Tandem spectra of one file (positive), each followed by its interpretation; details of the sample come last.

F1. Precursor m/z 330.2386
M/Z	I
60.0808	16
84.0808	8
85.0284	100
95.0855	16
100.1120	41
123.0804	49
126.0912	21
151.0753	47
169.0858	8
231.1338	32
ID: Formula candidates: C16H32N3O4+ (90% of fragment height). If right, neutral C16H31N3O4, [M+H]+. Assuming C16H32N3O4+: fragment formulas: 231.1338 C10H19N2O4+, 169.0858 C9H13O3+, 151.0753 C9H11O2+, 126.0912 C7H12NO+, 123.0804 C8H11O+, 100.1120 C6H14N+, 95.0855 C7H11+, 85.0284 C4H5O2+, 84.0808 C5H10N+, 60.0808 C3H10N+. CE 30.

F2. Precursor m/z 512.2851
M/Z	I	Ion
121.1011	20	C9H13+
133.1011	7	C10H13+
194.0658	9	C6H12NO6+
226.8564	6
255.2106	24	C19H27+
273.2211	19	C19H29O+
301.2161	23	C20H29O2+
319.2268	100	C20H31O3+
336.2533	15	C20H34NO3+
512.2853	33	precursor
ID: Ion C26H42NO9+, likely [M+NH4]+ of C26H38O9; structure open. Estimated probability 0.86. CE 30.

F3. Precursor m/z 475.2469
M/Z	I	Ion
60.0808	6	C3H10N+
81.0699	5	C6H9+
85.0285	51	C4H5O2+
122.0269	8	C3H8NO2S+
130.0862	6	C6H12NO2+
144.1019	5	C7H14NO2+
151.1117	6	C10H15O+
164.0376	5	C5H10NO3S+
253.1433	14	C14H21O4+
475.2470	100	precursor
ID: Ion C22H39N2O7S+, likely [M+H]+ of C22H38N2O7S; structure open. Estimated probability 0.78. CE 30.
Ranked candidates for C22H38N2O7S [M+H]+: CCCCCC=CC(CC(=O)OC(CC(=O)[O-])C[N+](C)(C)C)SCC(NC(C)=O)C(=O)O (in silico), p=15%; none of these, p=85%

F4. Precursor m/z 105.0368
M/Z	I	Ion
41.0386	1	C3H5+ (loss of CH4OS)
46.9950	1	CH3S+ (loss of C3H6O)
62.9900	2	CH3OS+ (loss of C3H6)
65.0056	18	CH5OS+ (loss of C3H4)
73.0107	2	C3H5S+ (loss of CH4O)
77.0386	1
88.0342	15
90.0135	7
95.0492	5
105.0369	100	precursor
ID: Ion C4H9OS+, likely [M+H]+ of C4H8OS; structure open. Estimated probability 0.87. CE 30.

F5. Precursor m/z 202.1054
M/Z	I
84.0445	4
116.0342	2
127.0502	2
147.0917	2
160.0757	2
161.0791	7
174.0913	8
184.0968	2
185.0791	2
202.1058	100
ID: Ion formula C12H13N2O+; adduct and structure open. What was isolated is the M+1 isotope of that ion. Estimated probability 0.95. CE 30.

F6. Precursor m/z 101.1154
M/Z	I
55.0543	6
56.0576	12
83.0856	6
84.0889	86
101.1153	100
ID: Ion formula C6H14N+; adduct and structure open. What was isolated is the M+1 isotope of that ion. CE 30.

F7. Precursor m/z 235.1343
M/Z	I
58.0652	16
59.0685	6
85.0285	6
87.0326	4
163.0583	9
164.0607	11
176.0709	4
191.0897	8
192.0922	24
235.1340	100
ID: By mass alone: 85.0285 C4H5O2+. CE 30.

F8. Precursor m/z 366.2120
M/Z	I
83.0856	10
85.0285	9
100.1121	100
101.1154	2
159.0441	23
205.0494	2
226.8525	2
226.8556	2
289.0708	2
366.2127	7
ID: Formula candidates: C16H32NO8+ (75% of fragment height). Assuming C16H32NO8+: peaks explained: 159.0441 C10H7O2+, 85.0285 C4H5O2+, 83.0856 C6H11+. CE 30.

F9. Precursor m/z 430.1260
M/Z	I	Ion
125.0152	73	C7H6Cl+
179.0622	32	C11H12Cl+
180.0574	41	C10H11ClN+
200.1069	17	C13H14NO+
207.0570	34	C12H12ClO+
208.0887	16	C12H15ClN+
236.0836	76	C13H15ClNO+
238.0993	43	C13H17ClNO+
254.0941	41	C13H17ClNO2+
430.1263	100	precursor
ID: Ion C19H25ClNO8+, likely [M+H]+ of C19H24ClNO8; structure open. Estimated probability 0.79. CE 30.
Ranked candidates for C19H24ClNO8 [M+H]+: CN(OC1OC(C(=O)O)C(O)C(O)C1O)C1(c2ccccc2Cl)CCCCC1=O (in silico), p=15%; none of these, p=85%

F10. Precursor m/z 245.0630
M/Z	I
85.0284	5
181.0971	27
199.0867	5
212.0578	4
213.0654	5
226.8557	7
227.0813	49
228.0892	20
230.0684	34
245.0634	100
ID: By mass alone: 85.0284 C4H5O2+. CE 30.

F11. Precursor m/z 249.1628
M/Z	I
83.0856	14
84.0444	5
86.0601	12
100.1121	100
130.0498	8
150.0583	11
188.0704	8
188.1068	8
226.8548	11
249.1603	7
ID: By mass alone: 100.1121 C6H14N+, 86.0601 C4H8NO+, 83.0856 C6H11+. Formula candidates: C11H25N2O2S+ (50% of fragment height). CE 30.

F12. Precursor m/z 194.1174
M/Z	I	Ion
55.0543	6	C4H7+
69.0699	6	C5H9+
80.0495	21	C5H6N+
81.0529	12
94.0651	26	C6H8N+
101.0597	9	C5H9O2+ (loss of C6H7N)
124.0504	9
130.0862	7	C6H12NO2+ (loss of C5H4)
135.0632	19
194.1172	100	precursor
ID: Ion C11H16NO2+, likely [M+H]+ of C11H15NO2; structure open. Estimated probability 0.78. CE 30.

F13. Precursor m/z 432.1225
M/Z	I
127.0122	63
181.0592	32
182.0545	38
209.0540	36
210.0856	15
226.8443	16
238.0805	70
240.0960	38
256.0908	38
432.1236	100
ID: Tentative composition C19H25ClNO8+. What was isolated is the M+2 isotope of that ion. CE 30.

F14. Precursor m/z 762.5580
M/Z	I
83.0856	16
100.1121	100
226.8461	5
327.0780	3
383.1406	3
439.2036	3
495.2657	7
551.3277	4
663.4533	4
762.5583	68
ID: By mass alone: 100.1121 C6H14N+, 83.0856 C6H11+. CE 30.

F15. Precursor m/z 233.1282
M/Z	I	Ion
56.0495	10	C3H6N+
58.0652	20	C3H8N+
83.0605	15	C4H7N2+
85.0285	38	C4H5O2+
86.0318	21
162.0549	22	C9H8NO2+ (loss of C4H9N)
190.0862	33	C11H12NO2+ (loss of C2H5N)
205.1167	12
215.1010	18
233.1283	100	precursor
ID: [M+H]+ of C13H16N2O2; a weak lead is Horsfiline, COc1ccc2c(c1)C1(CCN(C)C1)C(=O)N2 or something close to it. Estimated probability 0.50. CE 30.
Ranked candidates for C13H16N2O2 [M+H]+: Horsfiline, COc1ccc2c(c1)C1(CCN(C)C1)C(=O)N2, p=16%; 5-methoxyspiro[1H-indole-3,4'-piperidine]-2-one, COc1ccc2c(c1)C1(CCNCC1)C(=O)N2, p=3%; COc1ccc2c(c1)CC1CNCCN1C2=O, p=3%; none of these, p=78%

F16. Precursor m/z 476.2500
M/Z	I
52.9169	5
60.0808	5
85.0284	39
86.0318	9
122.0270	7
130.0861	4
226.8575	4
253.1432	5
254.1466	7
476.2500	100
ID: Ion C22H39N2O7S+, likely [M+H]+ of C22H38N2O7S; structure open. What was isolated is the M+1 isotope of that ion. Estimated probability 0.72. CE 30.

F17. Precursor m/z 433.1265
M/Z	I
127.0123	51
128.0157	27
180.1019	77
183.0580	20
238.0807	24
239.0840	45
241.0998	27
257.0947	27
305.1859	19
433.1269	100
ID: Neutral losses: C6H8O6 to 257.0947. CE 30.

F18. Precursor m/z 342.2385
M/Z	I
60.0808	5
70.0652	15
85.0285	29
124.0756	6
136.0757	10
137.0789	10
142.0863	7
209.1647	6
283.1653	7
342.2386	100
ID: Neutral losses: C3H9N to 283.1653. By mass alone: 142.0863 C7H12NO2+, 136.0757 C8H10NO+, 124.0756 C7H10NO+, 85.0285 C4H5O2+, 70.0652 C4H8N+, 60.0808 C3H10N+. Formula candidates: C17H32N3O4+ (86% of fragment height). CE 30.

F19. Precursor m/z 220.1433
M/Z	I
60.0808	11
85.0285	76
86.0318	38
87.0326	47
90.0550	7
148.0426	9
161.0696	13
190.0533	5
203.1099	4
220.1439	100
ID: Neutral losses: C3H9N to 161.0696. By mass alone: 60.0808 C3H10N+. CE 30.

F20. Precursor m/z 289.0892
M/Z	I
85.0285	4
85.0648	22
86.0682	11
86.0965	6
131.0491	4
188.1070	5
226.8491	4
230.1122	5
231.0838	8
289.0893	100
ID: By mass alone: 86.0965 C5H12N+, 85.0648 C5H9O+, 85.0285 C4H5O2+. CE 30.

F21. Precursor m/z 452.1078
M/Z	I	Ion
176.0236	4	C8H8ClNNa+
199.0212	5	C6H8NaO6+
226.8403	3
226.8551	3
230.0470	4	C12H12ClNaO+•
244.0411	3
258.0656	9	C13H14ClNNaO+
259.0733	7
260.0812	13	C13H16ClNNaO+
452.1080	100	precursor
ID: Ion C19H24ClNNaO8+, likely [M+Na]+ of C19H24ClNO8; structure open. This ion alone may not settle the call. Estimated probability 0.75. CE 30.

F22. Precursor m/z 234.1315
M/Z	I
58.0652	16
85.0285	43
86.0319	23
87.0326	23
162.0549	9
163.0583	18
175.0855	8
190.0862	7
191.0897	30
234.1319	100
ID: Tentative composition C13H17N2O2+. What was isolated is the M+1 isotope of that ion. CE 30.

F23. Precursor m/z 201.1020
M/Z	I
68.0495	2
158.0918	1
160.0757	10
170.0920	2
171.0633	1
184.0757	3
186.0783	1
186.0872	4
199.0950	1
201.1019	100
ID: Neutral losses: NH3 to 184.0757. By mass alone: 68.0495 C4H6N+. CE 30.

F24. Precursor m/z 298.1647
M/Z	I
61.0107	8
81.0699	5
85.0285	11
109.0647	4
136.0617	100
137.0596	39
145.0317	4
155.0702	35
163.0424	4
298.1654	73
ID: Ion formula C15H24NO5+; adduct and structure open. This ion alone may not settle the call. CE 30.

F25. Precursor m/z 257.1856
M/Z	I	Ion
84.0445	9	C4H6NO+
84.0809	5	C5H10N+
85.0285	6	C4H5O2+
98.0964	6	C6H12N+
111.0804	15	C7H11O+
129.0658	6	C5H9N2O2+
130.0498	15	C5H8NO3+
147.0764	8	C5H11N2O3+
211.1803	27	C12H23N2O+ (loss of CH2O2)
257.1857	100	precursor
ID: Ion C13H25N2O3+, likely [M+H]+ of C13H24N2O3; structure open. Class: Carboxylic acids and derivatives. Estimated probability 0.82. CE 30.

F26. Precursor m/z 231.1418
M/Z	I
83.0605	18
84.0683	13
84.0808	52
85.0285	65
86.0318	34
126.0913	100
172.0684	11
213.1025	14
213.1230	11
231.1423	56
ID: Ion formula C11H20NO4+; adduct and structure open. What was isolated is the M+1 isotope of that ion. Estimated probability 0.98. CE 30.

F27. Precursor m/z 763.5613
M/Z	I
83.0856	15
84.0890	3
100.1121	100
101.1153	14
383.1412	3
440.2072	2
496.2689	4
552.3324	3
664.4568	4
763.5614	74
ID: By mass alone: 100.1121 C6H14N+, 83.0856 C6H11+. CE 30.

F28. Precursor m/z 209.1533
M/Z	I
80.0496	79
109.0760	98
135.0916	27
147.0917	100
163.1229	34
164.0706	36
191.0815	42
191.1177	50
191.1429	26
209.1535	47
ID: Tentative composition C13H21O2+. CE 30.

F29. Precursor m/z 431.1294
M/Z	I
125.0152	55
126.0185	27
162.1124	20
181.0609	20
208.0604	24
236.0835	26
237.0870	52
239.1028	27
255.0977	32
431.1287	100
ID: Ion C19H25ClNO8+, likely [M+H]+ of C19H24ClNO8; structure open. What was isolated is the M+1 isotope of that ion. Estimated probability 0.74. CE 30.

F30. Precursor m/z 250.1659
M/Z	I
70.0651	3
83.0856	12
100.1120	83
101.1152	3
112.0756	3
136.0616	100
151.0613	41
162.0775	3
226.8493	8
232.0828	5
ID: Formula candidates: C12H20N5O+ (84% of fragment height). Assuming C12H20N5O+: assigned ions: 151.0613 C6H7N4O+, 136.0616 C5H6N5+, 100.1120 C6H14N+, 83.0856 C6H11+. CE 30.
